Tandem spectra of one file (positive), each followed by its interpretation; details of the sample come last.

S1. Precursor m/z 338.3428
(338.343,702) "precursor" | (321.314,384) "C22H41O+ loss of NH3" | (303.305,434) "C22H39+ loss of H2O + NH3" | (163.148,254) "C12H19+" | (149.132,598) "C11H17+" | (139.112,320) "C9H15O+" | (135.117,1000) "C10H15+" | (128.108,360) "C7H14NO+" | (125.096,456) "C8H13O+" | (123.115,238)
(121.102,499) "C9H13+" | (114.091,428) "C6H12NO+" | (111.117,463) "C8H15+" | (111.081,368) "C7H11O+" | (109.101,396) "C8H13+" | (107.085,381) "C8H11+" | (100.076,423) "C5H10NO+" | (97.102,562) | (97.066,305) | (95.086,362) "C7H11+"
(93.071,260) | (83.087,553)
-> Ion C22H44NO+, likely [M+H]+ of C22H43NO; structure open. Likely class: Fatty Acyls. (p = 0.95). Retention time: 584 s.

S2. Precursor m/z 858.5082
(858.506,566) "precursor" | (855.566,76) | (854.565,66) | (817.479,48) | (816.465,137) "C47H70NaO8P+•" | (815.465,273) "C47H69NaO8P+ loss of C2H5N" | (735.499,31) | (719.493,119) | (718.490,361) | (717.489,699)
(696.507,57) | (695.505,147) "C47H67O4+" | (487.221,93) "C25H37NaO6P+" | (186.077,111) | (185.076,254) | (184.073,1000) | (164.008,410) "C2H8NNaO4P+" | (145.997,28) | (125.000,34) | (120.966,118)
-> Tentative composition C49H74NNaO8P+. Likely class: Glycerophospholipids. This ion alone may not settle the call. (p = 0.79). Retention time: 598 s.

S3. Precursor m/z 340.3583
(340.358,1000) "precursor" | (338.345,46) | (270.315,10) "C18H40N+ loss of C4H6O" | (264.269,9) | (184.074,10) | (89.079,6) | (88.076,116) "C4H10NO+"
-> Ion C22H46NO+, likely [M+H]+ of C22H45NO; structure open. This scan alone may not settle the call. (p = 0.91). Retention time: 600 s.
Chance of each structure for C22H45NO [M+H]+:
  N-octadecylbutanamide, CCCCCCCCCCCCCCCCCCNC(=O)CCC: 0.32
  4-octadecylmorpholine, CCCCCCCCCCCCCCCCCCN1CCOCC1: 0.04
  Docosanamide, CCCCCCCCCCCCCCCCCCCCCC(N)=O: 0.03
  2-methyl-N-octadecylpropanamide, CCCCCCCCCCCCCCCCCCNC(=O)C(C)C: 0.03
  none of these: 0.58

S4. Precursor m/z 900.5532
(900.552,938) "precursor" | (844.494,35) | (843.485,96) | (842.483,362) "C49H72NaO8P+•" | (841.479,684) "C49H71NaO8P+ loss of C3H9N" | (720.494,26) | (719.493,162) | (718.490,431) | (717.487,1000) | (696.508,73)
(695.504,123) | (624.499,30) | (623.504,58) | (572.307,26) | (550.331,50) | (513.241,92) "C29H38O6P+" | (305.989,29) | (207.995,29) | (184.073,112) | (164.995,23)
(146.981,385) "C2H5NaO4P+" | (86.096,50) "C5H12N+"
-> Likely the lipid PC 44:12 (C52H80NO8P, [M+Na]+). (p = 0.85). Retention time: 612 s.

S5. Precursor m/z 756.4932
(756.494,1000) "precursor" | (734.497,17) | (733.994,35) | (733.494,62) | (621.488,22) "C41H65O4+" | (533.331,18) | (475.291,20) | (417.250,18) | (200.120,17) | (184.073,187)
(87.042,15)
-> Likely the lipid PC 36:8 (C44H72NO8P, [M+H-H2O]+). This scan alone may not settle the call. (p = 0.70). Retention time: 616 s.

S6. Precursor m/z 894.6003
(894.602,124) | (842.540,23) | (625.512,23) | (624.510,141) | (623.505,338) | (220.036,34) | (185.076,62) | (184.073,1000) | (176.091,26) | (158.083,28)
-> Tentative composition C53H85NO8P+. This ion alone may not settle the call. (p = 0.78). Retention time: 623 s.

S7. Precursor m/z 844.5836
(844.582,1000) "precursor" | (842.590,18) | (788.584,19) | (787.581,58) | (786.579,119) "C47H81NO6P+ loss of C2H2O2" | (784.538,13) | (700.546,38) "C43H75NO4P+" | (699.545,29) "C44H76O4P+" | (664.590,18) | (663.591,65) "C42H79O5+"
(662.589,123) | (563.381,18) | (447.294,17) | (389.246,20) | (185.077,35) | (184.074,322) | (175.130,14) | (146.983,13)
-> Tentative composition C49H83NO8P+. This scan alone may not settle the call. (p = 0.73). Retention time: 629 s.

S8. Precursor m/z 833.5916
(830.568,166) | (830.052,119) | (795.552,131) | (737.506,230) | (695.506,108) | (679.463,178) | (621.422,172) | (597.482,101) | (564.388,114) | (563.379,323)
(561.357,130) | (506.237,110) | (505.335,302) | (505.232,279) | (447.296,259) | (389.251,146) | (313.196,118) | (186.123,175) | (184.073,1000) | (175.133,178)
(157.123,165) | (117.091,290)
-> Tentatively the lipid PC 40:7 (C48H82NO8P, [M+H]+). What was isolated is the M+1 isotope of that ion. (p = 0.55). Retention time: 632 s.

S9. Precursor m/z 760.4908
(760.493,72) "precursor" | (757.496,29) | (756.997,28) | (717.449,46) "C41H66O8P+ loss of C2H5N" | (624.509,237) | (623.505,1000) "C41H67O4+" | (621.485,30) | (620.472,27) | (619.473,71) "C41H63O4+" | (597.492,41)
(359.260,35) | (340.293,26) | (339.291,275) "C21H39O3+" | (328.263,33) | (265.251,53) "C18H33O+" | (201.164,25) | (185.076,28) | (184.073,630) | (164.008,53) | (135.118,26)
(131.085,34) | (121.103,29)
-> Tentative composition C43H71NO8P+. (p = 0.83). Retention time: 635 s.

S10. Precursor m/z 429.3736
(429.372,168) "precursor" | (289.222,57) | (275.203,39) | (247.173,34) | (220.148,34) | (219.139,60) | (215.143,36) | (206.125,48) | (205.122,163) "C13H17O2+" | (201.129,29)
(191.107,104) "C12H15O2+" | (177.127,34) | (177.092,152) "C11H13O2+" | (173.129,39) | (166.096,97) | (165.090,1000) "C10H13O2+" | (164.115,43) | (163.111,125) "C11H15O+" | (159.118,33) | (151.074,49)
(149.096,149) "C10H13O+" | (137.097,33)
-> Tentative composition C29H49O2+. (p = 0.58). Retention time: 641 s.
Chance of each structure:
  Cc1c(C)c2c(c(C)c1O)C=CC(C)(CCCC(C)CCCC(C)CCCC(C)C)O2 as [M+H]+: 0.30
  Tocopherylquinone, CC1=C(C)C(=O)C(CCC(C)(O)CCCC(C)CCCC(C)CCCC(C)C)=C(C)C1=O as [M+H-H2O]+: 0.07
  none of these: 0.63

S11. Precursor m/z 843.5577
(843.556,1000) "precursor" | (823.539,16) | (821.062,11) | (820.550,10) | (787.583,17) | (786.583,20) | (765.496,10) | (701.541,31) | (700.541,126) | (699.536,188)
(663.587,21) | (662.584,31) | (649.417,18) | (591.370,16) | (534.328,10) | (533.331,18) | (417.246,22) | (385.275,12) | (354.292,13) | (200.123,16)
(184.073,65) | (87.044,10) "C4H7O2+"
-> Tentative composition C46H81N2NaO8P+. This ion alone may not settle the call. (p = 0.54). Retention time: 645 s.

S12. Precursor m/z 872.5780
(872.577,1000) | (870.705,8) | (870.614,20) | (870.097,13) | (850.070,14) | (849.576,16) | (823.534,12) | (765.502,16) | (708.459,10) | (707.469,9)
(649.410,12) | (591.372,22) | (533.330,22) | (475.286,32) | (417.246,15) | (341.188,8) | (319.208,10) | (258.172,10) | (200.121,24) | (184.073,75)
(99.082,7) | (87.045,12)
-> Tentative composition C50H83NO9P+. This scan alone may not settle the call. Retention time: 656 s.

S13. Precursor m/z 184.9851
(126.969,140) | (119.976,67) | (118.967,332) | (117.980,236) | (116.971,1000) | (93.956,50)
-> Reads as inorganic or metal-containing ion. (p = 0.80). Retention time: 675 s.

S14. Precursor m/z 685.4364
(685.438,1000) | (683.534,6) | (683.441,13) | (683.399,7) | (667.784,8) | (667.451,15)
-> Ion formula C42H63NaO4P+; adduct and structure open. This ion alone may not settle the call. Retention time: 707 s.

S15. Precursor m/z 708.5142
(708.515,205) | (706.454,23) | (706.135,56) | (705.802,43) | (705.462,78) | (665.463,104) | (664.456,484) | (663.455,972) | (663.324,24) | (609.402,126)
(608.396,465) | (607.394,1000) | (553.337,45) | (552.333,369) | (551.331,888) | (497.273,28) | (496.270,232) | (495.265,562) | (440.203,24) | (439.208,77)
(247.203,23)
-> Mass differences fit C2H7N to 663.455. Formula candidates: C37H75NO9P+ 0.08. Retention time: 708 s.

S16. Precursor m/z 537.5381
(537.539,40) "precursor" | (535.326,65) | (300.309,47) | (299.306,241) "C18H39N2O+" | (283.283,226) | (282.279,1000) "C18H36NO+" | (281.296,148) "C18H37N2+"
-> [M+H]+ of C34H68N2O2; a weak lead is N-[2-(hexadecanoylamino)ethyl]hexadecanamide, CCCCCCCCCCCCCCCC(=O)NCCNC(=O)CCCCCCCCCCCCCCC or something close to it. Likely class: Fatty Acyls. (p = 0.68). Retention time: 717 s.
Chance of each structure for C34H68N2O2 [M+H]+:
  N-[2-(hexadecanoylamino)ethyl]hexadecanamide, CCCCCCCCCCCCCCCC(=O)NCCNC(=O)CCCCCCCCCCCCCCC: 0.68
  none of these: 0.32

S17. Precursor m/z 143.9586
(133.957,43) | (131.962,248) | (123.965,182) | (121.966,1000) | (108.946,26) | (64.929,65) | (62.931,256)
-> Reads as inorganic or metal-containing ion. (p = 0.80). Retention time: 728 s.

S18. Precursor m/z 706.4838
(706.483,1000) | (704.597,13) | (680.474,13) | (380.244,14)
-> Tentative composition C37H71NO9P+. What was isolated is the M+2 isotope of that ion. Retention time: 739 s.

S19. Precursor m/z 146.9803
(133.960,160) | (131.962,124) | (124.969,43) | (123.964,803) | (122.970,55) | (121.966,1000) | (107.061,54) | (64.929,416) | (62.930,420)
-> Reads as inorganic or metal-containing ion. (p = 0.80). Retention time: 749 s.

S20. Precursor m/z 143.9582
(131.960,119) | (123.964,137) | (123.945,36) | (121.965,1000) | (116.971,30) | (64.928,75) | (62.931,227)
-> Reads as inorganic or metal-containing ion. (p = 0.80). Retention time: 762 s.

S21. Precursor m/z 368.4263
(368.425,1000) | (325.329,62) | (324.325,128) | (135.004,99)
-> Tentative composition C25H54N+. This scan alone may not settle the call. Retention time: 781 s.

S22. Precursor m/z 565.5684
(565.567,81) "precursor" | (563.380,27) | (562.321,26) | (423.309,25) | (329.342,23) | (328.333,49) | (327.338,294) "C20H43N2O+" | (311.313,188) | (310.311,920) "C20H40NO+" | (309.323,118)
(300.305,64) | (299.305,267) "C18H39N2O+" | (283.284,192) | (282.279,1000) "C18H36NO+" | (281.294,195) "C18H37N2+" | (226.952,37) | (158.964,23)
-> [M+H]+ of C36H72N2O2; a weak lead is N-[2-(hexadecanoylamino)ethyl]octadecanamide, CCCCCCCCCCCCCCCCCC(=O)NCCNC(=O)CCCCCCCCCCCCCCC or something close to it. Likely class: Fatty Acyls. (p = 0.64). Retention time: 785 s.
Chance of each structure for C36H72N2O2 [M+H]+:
  N-[2-(hexadecanoylamino)ethyl]octadecanamide, CCCCCCCCCCCCCCCCCC(=O)NCCNC(=O)CCCCCCCCCCCCCCC: 0.64
  none of these: 0.36

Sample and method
Source given for the study: food metagenome
Mass spectrometer: maXis
This injection: material: Smelt_raw; extract: ethanol-water (19:1); setting: solid material, frozen; method: C18 reverse phase UHPLC, ESI positive, Bruker maXis impact HD
Project: GFOP - Food - Beverage - Data set 1
Keywords: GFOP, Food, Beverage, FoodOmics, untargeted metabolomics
